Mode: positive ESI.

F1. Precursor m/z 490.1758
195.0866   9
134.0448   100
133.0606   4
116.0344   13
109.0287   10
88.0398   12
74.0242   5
Composition C17H32NO15+; not identified further. A better scan would help confirm this. Retention 1.9 min.
Peaks:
m/z 195.0866 C7H15O6+
m/z 109.0287 C6H5O2+

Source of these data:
Sample origin: Genista tinctoria
Acquired on: Orbitrap Fusion
Setting: botanical garden, adult live plants
Data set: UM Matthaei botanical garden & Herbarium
